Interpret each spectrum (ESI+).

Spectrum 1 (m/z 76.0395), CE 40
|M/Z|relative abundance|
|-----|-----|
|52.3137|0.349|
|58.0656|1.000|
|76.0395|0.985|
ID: The ion is C2H6NO2+. A better scan would help confirm this. Some main peaks are unassigned, so the spectrum may be mixed. tR 9.9 min.

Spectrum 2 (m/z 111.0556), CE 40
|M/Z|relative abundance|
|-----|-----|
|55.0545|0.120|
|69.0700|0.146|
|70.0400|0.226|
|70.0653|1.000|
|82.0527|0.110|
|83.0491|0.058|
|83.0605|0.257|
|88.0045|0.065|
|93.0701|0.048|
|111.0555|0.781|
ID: Ion C5H7N2O+, likely [M+H]+ of C5H6N2O; structure open. The spectrum may be mixed. tR 9.9 min.

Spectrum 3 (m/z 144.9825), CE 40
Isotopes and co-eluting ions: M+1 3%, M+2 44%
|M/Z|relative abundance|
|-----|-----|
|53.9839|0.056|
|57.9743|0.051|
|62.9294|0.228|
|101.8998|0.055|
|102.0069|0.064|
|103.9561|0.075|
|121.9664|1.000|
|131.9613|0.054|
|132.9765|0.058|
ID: Reads as inorganic or metal-containing ion. tR 9.9 min.

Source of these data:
MS platform: Thermo Q Exactive HF-X Orbitrap
Run type: pooled QC
Method: positive ion data-dependent MS/MS
Run details: material: Blood (serum); chromatography: HILIC; SeQuant ZIC- pHILIC (150 x 2.1mm,5um)
Project: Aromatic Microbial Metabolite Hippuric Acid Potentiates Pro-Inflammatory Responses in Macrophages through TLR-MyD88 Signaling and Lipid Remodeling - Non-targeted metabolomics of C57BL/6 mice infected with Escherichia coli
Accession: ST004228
